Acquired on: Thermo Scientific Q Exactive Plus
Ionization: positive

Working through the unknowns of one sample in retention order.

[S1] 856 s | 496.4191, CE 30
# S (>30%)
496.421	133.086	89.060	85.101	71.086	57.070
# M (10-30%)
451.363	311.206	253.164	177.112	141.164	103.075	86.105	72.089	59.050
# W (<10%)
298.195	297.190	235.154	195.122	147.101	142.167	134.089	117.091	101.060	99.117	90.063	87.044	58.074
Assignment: C26H58NO7+; most likely C26H54O7 as [M+NH4]+. No structure assigned. The spectrum may be mixed.
Candidates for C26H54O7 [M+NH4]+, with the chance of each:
  3,6,9,12,15,18-Hexaoxadotriacontan-1-ol, CCCCCCCCCCCCCCOCCOCCOCCOCCOCCOCCO 6%
  CCCCCCCCCCCCCOCCOCCOCCOCCOCCOCCOC 4%
  none of these 90%
Peak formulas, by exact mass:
  57.070: C4H9+
  59.050: C3H7O+
  71.086: C5H11+
  85.101: C6H13+
  87.044: C4H7O2+
  99.117: C7H15+
  101.060: C5H9O2+
  103.075: C5H11O2+
  117.091: C6H13O2+
  141.164: C10H21+
  147.101: C7H15O3+
  195.122: C8H19O5+
  235.154: C11H23O5+
  253.164: C11H25O6+
  297.190: C13H29O7+ (C13H29N lost)
  311.206: C14H31O7+ (C12H27N lost)
  451.363: C24H51O7+ (C2H7N lost)
  496.421: C26H58NO7+ precursor

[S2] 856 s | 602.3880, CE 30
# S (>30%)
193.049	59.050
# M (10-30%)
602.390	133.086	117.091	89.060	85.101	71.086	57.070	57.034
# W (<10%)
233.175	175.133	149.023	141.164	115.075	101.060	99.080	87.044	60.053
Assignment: Low-mass fragments fit 117.091 C6H13O2+, 115.075 C6H11O2+, 101.060 C5H9O2+, 89.060 C4H9O2+, 87.044 C4H7O2+, 85.101 C6H13+, 71.086 C5H11+, 59.050 C3H7O+, 57.070 C4H9+, 57.034 C3H5O+. Often a marker: 89.060 (polyethylene glycol unit); isomers are possible. The spectrum may be mixed.

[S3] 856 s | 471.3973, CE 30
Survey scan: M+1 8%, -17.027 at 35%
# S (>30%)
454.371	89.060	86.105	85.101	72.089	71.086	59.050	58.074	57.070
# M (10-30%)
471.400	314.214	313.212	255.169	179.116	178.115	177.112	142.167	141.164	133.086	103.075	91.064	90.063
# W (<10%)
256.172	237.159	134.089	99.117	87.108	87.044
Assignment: Mass differences fit NH3 to 454.371. Low-mass fragments fit 141.164 C10H21+, 103.075 C5H11O2+, 99.117 C7H15+, 89.060 C4H9O2+, 87.044 C4H7O2+, 85.101 C6H13+, 71.086 C5H11+, 59.050 C3H7O+, 57.070 C4H9+. Often a marker: 89.060 (polyethylene glycol unit); isomers are possible.

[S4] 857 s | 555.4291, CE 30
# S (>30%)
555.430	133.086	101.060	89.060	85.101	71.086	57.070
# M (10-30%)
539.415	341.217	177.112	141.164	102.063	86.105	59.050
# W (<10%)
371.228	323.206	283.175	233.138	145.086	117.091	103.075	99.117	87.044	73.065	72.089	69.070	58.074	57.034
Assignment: Tentative composition C28H60NO9+. The selected precursor is its M+1 isotope peak.

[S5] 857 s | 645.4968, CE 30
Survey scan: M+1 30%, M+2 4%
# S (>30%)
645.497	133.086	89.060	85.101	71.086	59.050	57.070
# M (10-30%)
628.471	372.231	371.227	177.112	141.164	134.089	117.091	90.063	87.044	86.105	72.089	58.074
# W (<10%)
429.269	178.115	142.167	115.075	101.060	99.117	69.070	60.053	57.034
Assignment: C32H70NO11+; most likely C32H66O11 as [M+NH4]+. No structure assigned. Class: Organooxygen compounds. The selected precursor is its M+1 isotope peak.

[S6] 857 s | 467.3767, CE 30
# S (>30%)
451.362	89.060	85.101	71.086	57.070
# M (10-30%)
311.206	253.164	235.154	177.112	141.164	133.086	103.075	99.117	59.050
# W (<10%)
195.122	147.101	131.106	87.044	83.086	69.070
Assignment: Low-mass fragments fit 147.101 C7H15O3+, 141.164 C10H21+, 103.075 C5H11O2+, 99.117 C7H15+, 89.060 C4H9O2+, 85.101 C6H13+, 71.086 C5H11+, 59.050 C3H7O+, 57.070 C4H9+. Often a marker: 89.060 (polyethylene glycol unit); isomers are possible.

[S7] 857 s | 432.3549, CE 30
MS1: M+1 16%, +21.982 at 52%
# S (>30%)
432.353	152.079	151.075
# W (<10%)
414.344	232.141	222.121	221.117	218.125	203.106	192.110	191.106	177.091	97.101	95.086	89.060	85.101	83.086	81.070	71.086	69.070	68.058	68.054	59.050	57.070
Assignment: C28H47O3+; most likely C28H46O3 as [M+H]+. No structure assigned. The selected precursor is its M+1 isotope peak.

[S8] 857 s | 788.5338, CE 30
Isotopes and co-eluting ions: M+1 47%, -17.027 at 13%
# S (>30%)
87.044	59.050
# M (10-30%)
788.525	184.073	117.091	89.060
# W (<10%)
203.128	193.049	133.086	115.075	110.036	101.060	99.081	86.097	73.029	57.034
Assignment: Low-mass fragments fit 117.091 C6H13O2+, 115.075 C6H11O2+, 89.060 C4H9O2+, 87.044 C4H7O2+, 59.050 C3H7O+.
